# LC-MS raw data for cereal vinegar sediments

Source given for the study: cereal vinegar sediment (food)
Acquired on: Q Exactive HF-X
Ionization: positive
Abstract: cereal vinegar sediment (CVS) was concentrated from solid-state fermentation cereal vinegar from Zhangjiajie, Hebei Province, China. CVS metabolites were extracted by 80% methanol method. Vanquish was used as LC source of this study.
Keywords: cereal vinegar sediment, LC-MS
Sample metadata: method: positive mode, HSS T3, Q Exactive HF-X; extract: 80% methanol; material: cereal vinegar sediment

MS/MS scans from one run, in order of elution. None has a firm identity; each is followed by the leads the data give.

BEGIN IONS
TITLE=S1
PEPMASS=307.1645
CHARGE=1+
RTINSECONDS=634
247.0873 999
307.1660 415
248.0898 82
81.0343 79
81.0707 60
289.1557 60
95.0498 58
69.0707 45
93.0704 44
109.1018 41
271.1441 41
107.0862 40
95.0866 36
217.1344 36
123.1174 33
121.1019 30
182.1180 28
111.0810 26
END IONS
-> Best ion formula, uncertain: C16H23N2O4+. This spectrum alone may not be enough to confirm it. Much of the strong signal is not assigned to this ion.

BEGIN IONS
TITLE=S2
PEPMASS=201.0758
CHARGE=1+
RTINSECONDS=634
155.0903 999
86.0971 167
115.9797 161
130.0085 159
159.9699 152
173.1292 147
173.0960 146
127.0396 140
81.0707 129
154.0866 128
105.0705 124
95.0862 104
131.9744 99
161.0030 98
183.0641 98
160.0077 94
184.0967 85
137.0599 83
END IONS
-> By mass alone: 127.0396 C6H7O3+, 95.0862 C7H11+, 81.0707 C6H9+.

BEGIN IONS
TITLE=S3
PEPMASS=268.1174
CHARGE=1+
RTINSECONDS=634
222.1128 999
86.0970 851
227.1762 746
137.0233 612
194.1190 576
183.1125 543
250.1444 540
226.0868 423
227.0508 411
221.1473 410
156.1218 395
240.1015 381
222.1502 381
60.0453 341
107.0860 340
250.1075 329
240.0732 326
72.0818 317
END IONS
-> Best ion formula, uncertain: C13H18NO5+.

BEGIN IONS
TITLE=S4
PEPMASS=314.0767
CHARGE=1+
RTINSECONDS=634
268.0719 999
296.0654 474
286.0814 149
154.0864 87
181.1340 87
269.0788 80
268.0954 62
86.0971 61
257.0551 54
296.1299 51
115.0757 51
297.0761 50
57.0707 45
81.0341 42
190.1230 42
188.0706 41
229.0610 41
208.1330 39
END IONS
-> Mass differences fit CH2O2 to 268.0719. By mass alone: 86.0971 C5H12N+.

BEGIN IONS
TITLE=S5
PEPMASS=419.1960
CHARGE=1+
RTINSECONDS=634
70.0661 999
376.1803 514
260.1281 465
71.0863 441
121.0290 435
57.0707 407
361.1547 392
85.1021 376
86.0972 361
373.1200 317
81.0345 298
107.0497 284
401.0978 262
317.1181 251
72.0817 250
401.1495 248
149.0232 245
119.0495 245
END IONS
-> By mass alone: 107.0497 C7H7O+, 86.0972 C5H12N+, 85.1021 C6H13+, 81.0345 C5H5O+, 72.0817 C4H10N+, 71.0863 C5H11+, 70.0661 C4H8N+, 57.0707 C4H9+.

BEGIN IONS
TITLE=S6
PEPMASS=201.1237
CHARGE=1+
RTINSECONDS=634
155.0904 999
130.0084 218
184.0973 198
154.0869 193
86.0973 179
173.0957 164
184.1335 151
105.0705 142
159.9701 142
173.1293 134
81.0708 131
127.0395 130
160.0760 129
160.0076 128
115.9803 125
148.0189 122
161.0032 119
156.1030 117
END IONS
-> Best ion formula, uncertain: C9H17N2O3+. This ion alone may not settle the call.

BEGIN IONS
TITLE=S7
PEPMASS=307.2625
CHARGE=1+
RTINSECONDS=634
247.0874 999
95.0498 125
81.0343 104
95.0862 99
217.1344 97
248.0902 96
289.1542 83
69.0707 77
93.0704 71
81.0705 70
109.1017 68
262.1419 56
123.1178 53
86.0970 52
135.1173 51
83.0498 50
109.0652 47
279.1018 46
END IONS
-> Ion C20H35O2+, likely [M+H]+ of C20H34O2; structure open.

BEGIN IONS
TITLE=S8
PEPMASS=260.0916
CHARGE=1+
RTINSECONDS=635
214.0872 999 C13H12NO2+ (CH2O2 lost)
260.0919 813 precursor
186.0556 552 C11H8NO2+ (C3H6O2 lost)
214.1248 409
120.0816 400 C8H10N+
95.0136 359 C5H3O2+
242.0815 267 C14H12NO3+ (H2O lost)
86.0972 211
242.1430 202
70.0661 174 C4H8N+
136.0765 166 C8H10NO+
195.9587 149
154.9327 135
218.0813 129 C12H12NO3+ (C2H2O lost)
233.1657 124
131.0495 122 C9H7O+
81.0341 121 C5H5O+
243.1145 116
END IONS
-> [M+H]+ of C14H13NO4; a weak lead is 2-(furan-2-carbonylamino)-3-phenylpropanoic acid, O=C(NC(Cc1ccccc1)C(=O)O)c1ccco1 or something close to it. Confidence 0.51.
Structure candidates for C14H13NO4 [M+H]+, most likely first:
  2-(furan-2-carbonylamino)-3-phenylpropanoic acid, O=C(NC(Cc1ccccc1)C(=O)O)c1ccco1: 0.23
  other: 0.77

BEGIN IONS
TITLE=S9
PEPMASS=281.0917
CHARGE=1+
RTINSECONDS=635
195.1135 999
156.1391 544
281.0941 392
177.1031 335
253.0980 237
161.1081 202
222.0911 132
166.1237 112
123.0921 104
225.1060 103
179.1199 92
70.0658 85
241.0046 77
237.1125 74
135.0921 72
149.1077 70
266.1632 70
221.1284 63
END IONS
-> Best ion formula, uncertain: C16H13N2O3+. This spectrum alone may not be enough to confirm it.

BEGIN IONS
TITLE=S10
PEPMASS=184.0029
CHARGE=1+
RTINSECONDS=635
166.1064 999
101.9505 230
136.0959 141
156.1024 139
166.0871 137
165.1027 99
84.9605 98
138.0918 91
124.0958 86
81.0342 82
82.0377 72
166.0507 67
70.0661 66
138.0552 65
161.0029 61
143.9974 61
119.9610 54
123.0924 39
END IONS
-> No confident match or formula.

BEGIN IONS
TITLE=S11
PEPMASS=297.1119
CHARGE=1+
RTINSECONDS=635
187.0758 999 C12H11O2+
211.1084 292
151.0871 248
193.0981 228
139.0869 107
251.1091 104
86.0971 64
152.1072 64
256.2630 48
265.0847 47
138.0549 46
175.0868 44
177.1019 42
81.0341 39
69.0705 37
138.0913 34
280.0967 34
109.0287 34
END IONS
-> Best ion formula, uncertain: C18H17O4+. Confidence 0.72.

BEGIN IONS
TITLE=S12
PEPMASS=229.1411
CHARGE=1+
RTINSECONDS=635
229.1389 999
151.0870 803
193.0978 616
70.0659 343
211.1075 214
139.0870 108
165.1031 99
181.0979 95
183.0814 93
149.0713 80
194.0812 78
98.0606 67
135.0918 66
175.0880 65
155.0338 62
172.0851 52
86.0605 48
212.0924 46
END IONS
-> By mass alone: 135.0918 C8H11N2+.

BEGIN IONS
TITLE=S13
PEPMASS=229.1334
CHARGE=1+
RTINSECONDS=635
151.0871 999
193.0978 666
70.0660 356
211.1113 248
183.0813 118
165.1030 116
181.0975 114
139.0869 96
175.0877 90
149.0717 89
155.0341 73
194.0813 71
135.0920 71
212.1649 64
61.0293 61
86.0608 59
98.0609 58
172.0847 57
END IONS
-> Mass differences fit C6H6 to 151.0871. By mass alone: 165.1030 C9H13N2O+, 151.0871 C8H11N2O+, 139.0869 C7H11N2O+, 135.0920 C8H11N2+, 98.0609 C5H8NO+, 86.0608 C4H8NO+, 70.0660 C4H8N+.

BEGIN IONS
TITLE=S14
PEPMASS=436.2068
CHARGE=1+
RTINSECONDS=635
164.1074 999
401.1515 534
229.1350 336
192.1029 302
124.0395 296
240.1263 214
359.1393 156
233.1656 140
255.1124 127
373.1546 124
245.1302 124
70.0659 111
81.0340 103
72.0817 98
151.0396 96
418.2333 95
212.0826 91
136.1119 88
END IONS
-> By mass alone: 164.1074 C10H14NO+, 124.0395 C6H6NO2+, 81.0340 C5H5O+, 72.0817 C4H10N+, 70.0659 C4H8N+.

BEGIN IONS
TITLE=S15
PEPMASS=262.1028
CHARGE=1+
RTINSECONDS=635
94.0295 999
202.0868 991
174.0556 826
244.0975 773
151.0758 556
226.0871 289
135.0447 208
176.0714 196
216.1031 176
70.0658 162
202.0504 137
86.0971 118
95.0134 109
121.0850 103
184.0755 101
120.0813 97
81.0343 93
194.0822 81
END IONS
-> Mass differences fit C2H8NO4P to 121.0850. By mass alone: 120.0813 C8H10N+, 95.0134 C5H3O2+, 94.0295 C5H4NO+, 81.0343 C5H5O+, 70.0658 C4H8N+.

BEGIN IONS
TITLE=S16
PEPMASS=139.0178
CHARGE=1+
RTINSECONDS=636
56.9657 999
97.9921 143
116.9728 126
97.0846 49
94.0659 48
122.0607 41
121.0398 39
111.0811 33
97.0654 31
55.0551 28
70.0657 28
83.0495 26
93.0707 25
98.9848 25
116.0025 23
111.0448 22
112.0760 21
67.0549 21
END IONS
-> Likely calcium adduct ion: CaC4H7N2O+. Confidence 0.92.

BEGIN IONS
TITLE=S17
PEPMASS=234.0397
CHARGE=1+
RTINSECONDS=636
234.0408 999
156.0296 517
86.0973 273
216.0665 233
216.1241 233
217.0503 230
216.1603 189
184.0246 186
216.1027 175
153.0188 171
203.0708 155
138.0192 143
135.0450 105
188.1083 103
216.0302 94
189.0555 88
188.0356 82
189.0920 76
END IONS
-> Ion C11H8NO5+, likely [M+H]+ of C11H7NO5; structure open.

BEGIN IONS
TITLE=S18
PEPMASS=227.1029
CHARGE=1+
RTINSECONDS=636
86.0972 999 C5H12N+
181.1429 257
199.1808 250
182.1548 243
171.0812 212
81.0342 197 C5H5O+
154.1595 192
199.0870 187
209.0931 131 C10H13N2O3+ (H2O lost)
70.0660 122 C4H8N+
209.0711 98
114.0920 97 C6H12NO+
181.0985 90 C9H13N2O2+ (CH2O2 lost)
199.0730 75 C8H11N2O4+ (C2H4 lost)
167.0699 66
205.0301 62
116.0711 59 C5H10NO2+
209.1293 45
END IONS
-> Best ion formula, uncertain: C10H15N2O4+. This spectrum alone may not be enough to confirm it. Confidence 0.72.
Structure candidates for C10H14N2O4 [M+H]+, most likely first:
  Cyclo(Pro-Glu), O=C(O)CCC1NC(=O)C2CCCN2C1=O: 0.15
  other: 0.85

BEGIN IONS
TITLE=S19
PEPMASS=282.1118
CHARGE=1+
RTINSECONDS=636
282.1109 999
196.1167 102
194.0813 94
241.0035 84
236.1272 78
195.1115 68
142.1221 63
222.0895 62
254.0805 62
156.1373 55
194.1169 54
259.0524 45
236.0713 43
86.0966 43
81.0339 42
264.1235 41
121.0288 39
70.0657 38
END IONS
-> Mass differences fit C2H6O to 236.0713. By mass alone: 86.0966 C5H12N+, 81.0339 C5H5O+, 70.0657 C4H8N+.

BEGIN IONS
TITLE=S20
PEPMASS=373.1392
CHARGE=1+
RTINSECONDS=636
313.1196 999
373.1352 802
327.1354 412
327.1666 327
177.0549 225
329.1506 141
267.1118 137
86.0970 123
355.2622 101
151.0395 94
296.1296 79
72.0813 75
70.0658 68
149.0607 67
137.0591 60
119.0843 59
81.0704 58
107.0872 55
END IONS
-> Mass differences fit CO2 to 329.1506, CH2O2 to 327.1354, C2H4O2 to 313.1196. By mass alone: 86.0970 C5H12N+, 81.0704 C6H9+, 72.0813 C4H10N+, 70.0658 C4H8N+.

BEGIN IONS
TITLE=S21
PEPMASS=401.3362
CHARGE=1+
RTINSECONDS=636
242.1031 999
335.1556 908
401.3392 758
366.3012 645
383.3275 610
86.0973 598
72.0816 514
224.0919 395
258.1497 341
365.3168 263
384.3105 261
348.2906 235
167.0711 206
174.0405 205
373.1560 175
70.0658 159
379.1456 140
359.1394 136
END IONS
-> Ion C22H45N2O4+, likely [M+H]+ of C22H44N2O4; structure open.

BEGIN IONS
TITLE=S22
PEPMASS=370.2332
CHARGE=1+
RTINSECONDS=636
86.0973 999 C5H12N+
160.1342 436 C8H18NO2+
327.1475 368
183.1132 352 C9H15N2O2+
303.0449 272
72.0817 139 C4H10N+
352.1215 138
325.1553 136
81.0341 132 C5H5O+
324.1249 131
285.0346 127
324.0872 127
137.0604 104 C8H9O2+
255.0660 97
195.1581 91
217.0861 84
69.0707 81 C5H9+
353.1046 77
END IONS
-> Best ion formula, uncertain: C18H32N3O5+. Confidence 0.56.

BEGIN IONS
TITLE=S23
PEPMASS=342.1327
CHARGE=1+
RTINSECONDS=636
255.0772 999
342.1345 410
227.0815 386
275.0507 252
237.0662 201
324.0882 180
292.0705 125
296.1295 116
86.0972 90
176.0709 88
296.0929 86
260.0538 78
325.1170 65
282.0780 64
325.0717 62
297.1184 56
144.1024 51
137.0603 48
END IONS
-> Mass differences fit CH2O2 to 296.1295. By mass alone: 144.1024 C7H14NO2+, 86.0972 C5H12N+.

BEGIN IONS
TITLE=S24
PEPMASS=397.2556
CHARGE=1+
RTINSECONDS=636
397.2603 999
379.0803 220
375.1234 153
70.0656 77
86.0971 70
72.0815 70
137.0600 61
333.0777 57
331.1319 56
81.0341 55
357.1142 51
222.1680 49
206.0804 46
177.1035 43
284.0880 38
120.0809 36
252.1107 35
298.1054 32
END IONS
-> By mass alone: 120.0809 C8H10N+, 86.0971 C5H12N+, 81.0341 C5H5O+, 72.0815 C4H10N+, 70.0656 C4H8N+.

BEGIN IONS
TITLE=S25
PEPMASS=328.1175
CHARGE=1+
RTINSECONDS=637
282.1134 999 C17H16NO3+ (CH2O2 lost)
328.1190 212 precursor
283.1179 55
211.1456 51
257.0571 47
310.1086 29
311.1403 21
END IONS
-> Best ion formula, uncertain: C18H18NO5+. Confidence 0.54.
